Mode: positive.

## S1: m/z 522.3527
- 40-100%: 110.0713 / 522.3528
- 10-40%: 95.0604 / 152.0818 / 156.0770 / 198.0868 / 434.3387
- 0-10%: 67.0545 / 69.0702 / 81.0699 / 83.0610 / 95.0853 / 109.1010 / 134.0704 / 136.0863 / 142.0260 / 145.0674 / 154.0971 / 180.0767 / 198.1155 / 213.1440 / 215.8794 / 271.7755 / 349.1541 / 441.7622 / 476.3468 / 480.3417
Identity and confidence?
Mass differences fit C2H2O to 480.3417, CH2O2 to 476.3468. Formula candidates: C28H48N3O6+ (88% of fragment height). The first would be C28H47N3O6 as [M+H]+. Assuming C28H48N3O6+: peaks explained: 480.3417 C26H46N3O5+, 476.3468 C27H46N3O4+, 198.0868 C8H12N3O3+, 180.0767 C8H10N3O2+, 156.0770 C6H10N3O2+, 154.0971 C7H12N3O+, 152.0818 C7H10N3O+, 136.0863 C7H10N3+, 134.0704 C7H8N3+, 110.0713 C5H8N3+, 109.1010 C8H13+, 95.0604 C5H7N2+, 83.0610 C4H7N2+, 81.0699 C6H9+, 69.0702 C5H9+, 67.0545 C5H7+. Retention 5.2 min.

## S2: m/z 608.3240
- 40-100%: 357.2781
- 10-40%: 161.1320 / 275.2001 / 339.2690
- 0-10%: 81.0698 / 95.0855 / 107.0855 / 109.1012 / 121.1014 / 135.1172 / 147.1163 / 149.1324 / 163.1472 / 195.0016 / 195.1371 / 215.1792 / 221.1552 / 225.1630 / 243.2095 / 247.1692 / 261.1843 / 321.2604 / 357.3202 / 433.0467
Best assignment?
Fragments with one fitting formula: 161.1320 C12H17+, 149.1324 C11H17+, 147.1163 C11H15+, 135.1172 C10H15+, 109.1012 C8H13+, 107.0855 C8H11+, 95.0855 C7H11+, 81.0698 C6H9+. Retention 5.3 min.

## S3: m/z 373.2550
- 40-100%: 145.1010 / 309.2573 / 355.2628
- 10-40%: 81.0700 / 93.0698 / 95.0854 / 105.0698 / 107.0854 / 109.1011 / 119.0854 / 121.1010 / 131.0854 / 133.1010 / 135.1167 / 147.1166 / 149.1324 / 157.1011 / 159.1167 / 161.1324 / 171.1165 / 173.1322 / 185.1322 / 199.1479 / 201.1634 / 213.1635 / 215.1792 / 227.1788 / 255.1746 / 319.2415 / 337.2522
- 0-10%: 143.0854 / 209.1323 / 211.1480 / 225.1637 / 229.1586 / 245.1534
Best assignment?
Best ion formula, uncertain: C23H34NO3+. The selected precursor is its M+1 isotope peak. Confidence 0.52. Retention 5.4 min.

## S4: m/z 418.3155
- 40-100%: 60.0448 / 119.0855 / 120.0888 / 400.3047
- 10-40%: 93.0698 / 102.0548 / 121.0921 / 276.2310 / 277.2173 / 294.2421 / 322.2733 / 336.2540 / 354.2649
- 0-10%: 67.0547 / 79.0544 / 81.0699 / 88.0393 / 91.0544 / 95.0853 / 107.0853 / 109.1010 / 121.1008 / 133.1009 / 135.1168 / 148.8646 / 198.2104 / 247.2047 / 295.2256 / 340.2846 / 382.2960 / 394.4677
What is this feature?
Best ion formula, uncertain: C22H44NO6+. Confidence 0.62. Retention 5.6 min.
Peak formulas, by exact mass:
60.0448 = C2H6NO+
67.0547 = C5H7+
81.0699 = C6H9+
88.0393 = C3H6NO2+
93.0698 = C7H9+
95.0853 = C7H11+
102.0548 = C4H8NO2+
107.0853 = C8H11+
109.1010 = C8H13+
119.0855 = C9H11+
133.1009 = C10H13+
135.1168 = C10H15+
322.2733 = C20H36NO2+
336.2540 = C20H34NO3+
340.2846 = C20H38NO3+
382.2960 = C22H40NO4+
400.3047 = C22H42NO5+

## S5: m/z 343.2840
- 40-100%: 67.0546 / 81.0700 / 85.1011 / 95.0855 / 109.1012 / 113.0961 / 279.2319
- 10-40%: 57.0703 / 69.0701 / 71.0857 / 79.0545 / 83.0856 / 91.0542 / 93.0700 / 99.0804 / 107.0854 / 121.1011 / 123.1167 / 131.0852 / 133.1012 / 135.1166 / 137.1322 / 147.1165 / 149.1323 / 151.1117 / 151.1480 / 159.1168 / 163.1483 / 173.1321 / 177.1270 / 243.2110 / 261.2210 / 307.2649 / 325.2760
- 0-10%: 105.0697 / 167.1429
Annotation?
A weak lead: FA 18:1;O2 ethyl ester, C20H38O4, [M+H]+. Confidence 0.86. Retention 5.7 min.
Peak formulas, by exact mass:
57.0703 = C4H9+
67.0546 = C5H7+
69.0701 = C5H9+
71.0857 = C5H11+
79.0545 = C6H7+
81.0700 = C6H9+
83.0856 = C6H11+
85.1011 = C6H13+
91.0542 = C7H7+
93.0700 = C7H9+
95.0855 = C7H11+
99.0804 = C6H11O+
105.0697 = C8H9+
107.0854 = C8H11+
109.1012 = C8H13+
113.0961 = C7H13O+
123.1167 = C9H15+
131.0852 = C10H11+
133.1012 = C10H13+
135.1166 = C10H15+
137.1322 = C10H17+
147.1165 = C11H15+
149.1323 = C11H17+
151.1117 = C10H15O+
151.1480 = C11H19+
159.1168 = C12H15+
163.1483 = C12H19+
167.1429 = C11H19O+
173.1321 = C13H17+
177.1270 = C12H17O+
243.2110 = C18H27+
261.2210 = C18H29O+
279.2319 = C18H31O2+

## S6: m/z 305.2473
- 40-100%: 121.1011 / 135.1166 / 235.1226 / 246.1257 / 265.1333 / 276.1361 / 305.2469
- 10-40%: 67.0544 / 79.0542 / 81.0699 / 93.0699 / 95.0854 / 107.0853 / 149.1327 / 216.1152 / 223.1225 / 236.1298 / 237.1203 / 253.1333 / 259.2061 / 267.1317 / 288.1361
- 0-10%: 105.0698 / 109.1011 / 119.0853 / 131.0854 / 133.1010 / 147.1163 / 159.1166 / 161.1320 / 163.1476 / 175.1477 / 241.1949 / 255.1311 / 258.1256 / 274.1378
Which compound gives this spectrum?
Composition C20H33O2+; not identified further. Some main peaks are unassigned, so the spectrum may be mixed. Retention 5.9 min.

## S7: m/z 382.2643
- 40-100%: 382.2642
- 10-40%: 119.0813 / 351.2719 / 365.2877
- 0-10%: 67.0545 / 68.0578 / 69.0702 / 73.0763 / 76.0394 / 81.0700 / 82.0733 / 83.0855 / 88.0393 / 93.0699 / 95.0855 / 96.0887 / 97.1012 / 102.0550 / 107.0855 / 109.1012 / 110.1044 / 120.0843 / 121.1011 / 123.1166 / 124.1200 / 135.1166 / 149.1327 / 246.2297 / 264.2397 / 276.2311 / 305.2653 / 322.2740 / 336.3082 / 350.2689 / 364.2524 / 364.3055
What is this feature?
Fragments with one fitting formula: 135.1166 C10H15+, 123.1166 C9H15+, 119.0813 C4H11N2O2+, 109.1012 C8H13+, 107.0855 C8H11+, 102.0550 C4H8NO2+, 95.0855 C7H11+, 93.0699 C7H9+, 88.0393 C3H6NO2+, 83.0855 C6H11+, 81.0700 C6H9+, 76.0394 C2H6NO2+, 73.0763 C3H9N2+, 69.0702 C5H9+, 67.0545 C5H7+. Retention 5.9 min.

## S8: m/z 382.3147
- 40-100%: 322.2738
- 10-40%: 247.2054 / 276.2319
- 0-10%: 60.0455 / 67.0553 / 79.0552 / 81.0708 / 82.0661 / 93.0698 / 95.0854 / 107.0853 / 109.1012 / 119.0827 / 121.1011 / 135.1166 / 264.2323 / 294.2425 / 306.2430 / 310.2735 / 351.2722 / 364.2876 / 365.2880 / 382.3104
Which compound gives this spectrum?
Fragments with one fitting formula: 135.1166 C10H15+, 95.0854 C7H11+, 93.0698 C7H9+. Retention 5.9 min.

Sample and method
Source given for the study: environmental samples
Mass spectrometer: Q Exactive
Study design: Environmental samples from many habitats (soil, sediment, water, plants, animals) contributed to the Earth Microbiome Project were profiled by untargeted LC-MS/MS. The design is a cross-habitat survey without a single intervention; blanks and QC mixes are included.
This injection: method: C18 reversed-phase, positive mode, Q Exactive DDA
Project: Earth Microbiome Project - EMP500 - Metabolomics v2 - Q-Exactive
